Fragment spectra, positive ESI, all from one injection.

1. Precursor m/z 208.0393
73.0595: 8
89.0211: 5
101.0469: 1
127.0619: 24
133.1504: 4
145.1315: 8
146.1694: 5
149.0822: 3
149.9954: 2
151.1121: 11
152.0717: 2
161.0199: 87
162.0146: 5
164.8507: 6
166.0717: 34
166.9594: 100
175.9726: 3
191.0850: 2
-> Reads as inorganic or metal-containing ion. A better scan would help confirm this. (p = 0.77). Elutes at 601 s.

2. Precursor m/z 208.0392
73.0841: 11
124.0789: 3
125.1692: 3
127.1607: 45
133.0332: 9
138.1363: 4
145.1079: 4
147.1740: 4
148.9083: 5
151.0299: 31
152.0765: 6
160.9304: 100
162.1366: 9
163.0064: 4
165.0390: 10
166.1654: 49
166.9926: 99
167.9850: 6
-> Reads as inorganic or metal-containing ion. A better scan would help confirm this. (p = 0.77). Elutes at 603 s.

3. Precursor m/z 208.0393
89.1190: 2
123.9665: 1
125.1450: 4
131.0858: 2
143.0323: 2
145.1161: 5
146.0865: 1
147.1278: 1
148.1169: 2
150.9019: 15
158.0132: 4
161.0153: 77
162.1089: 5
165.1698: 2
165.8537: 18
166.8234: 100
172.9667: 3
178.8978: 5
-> Reads as inorganic or metal-containing ion. A better scan would help confirm this. (p = 0.76). Elutes at 606 s.

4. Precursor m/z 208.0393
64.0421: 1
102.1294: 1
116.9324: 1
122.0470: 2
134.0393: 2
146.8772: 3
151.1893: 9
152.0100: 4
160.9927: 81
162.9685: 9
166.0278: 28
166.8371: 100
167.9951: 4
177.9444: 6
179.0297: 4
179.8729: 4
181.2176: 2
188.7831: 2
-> Reads as inorganic or metal-containing ion. A better scan would help confirm this. (p = 0.77). Elutes at 608 s.

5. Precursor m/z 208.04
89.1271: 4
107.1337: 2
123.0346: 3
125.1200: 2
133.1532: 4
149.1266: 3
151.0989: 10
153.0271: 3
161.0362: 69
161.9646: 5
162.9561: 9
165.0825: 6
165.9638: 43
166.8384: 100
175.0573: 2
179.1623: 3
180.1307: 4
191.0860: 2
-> Reads as inorganic or metal-containing ion. A better scan would help confirm this. (p = 0.72). Elutes at 609 s.

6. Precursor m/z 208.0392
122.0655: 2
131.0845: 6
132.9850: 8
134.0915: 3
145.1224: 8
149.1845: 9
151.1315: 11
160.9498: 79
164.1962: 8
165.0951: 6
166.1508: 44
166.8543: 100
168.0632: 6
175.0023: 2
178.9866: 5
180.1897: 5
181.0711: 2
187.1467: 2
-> Reads as inorganic or metal-containing ion. A better scan would help confirm this. (p = 0.78). Elutes at 610 s.

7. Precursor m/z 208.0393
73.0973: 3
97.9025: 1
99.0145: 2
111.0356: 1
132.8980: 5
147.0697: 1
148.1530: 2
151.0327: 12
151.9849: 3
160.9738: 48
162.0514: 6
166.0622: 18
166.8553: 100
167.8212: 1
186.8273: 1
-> Reads as inorganic or metal-containing ion. A better scan would help confirm this. (p = 0.78). Elutes at 611 s.

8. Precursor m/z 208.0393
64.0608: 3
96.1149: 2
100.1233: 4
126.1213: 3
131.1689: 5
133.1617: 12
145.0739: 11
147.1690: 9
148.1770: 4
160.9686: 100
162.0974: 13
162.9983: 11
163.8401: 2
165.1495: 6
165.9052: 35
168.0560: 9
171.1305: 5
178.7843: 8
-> Reads as inorganic or metal-containing ion. A better scan would help confirm this. (p = 0.76). Elutes at 612 s.

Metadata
Organism: Thalassiosira pseudonana
MS platform: Thermo Scientific LTQ FT Ultra
Sample metadata: method: reverse phase LC, LTQ FT Ultra, ESI positive; extract: 90:10 water:acetonitrile
Dataset: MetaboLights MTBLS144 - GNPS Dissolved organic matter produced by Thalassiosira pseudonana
Keywords: Thalassiosira pseudonana
Accession: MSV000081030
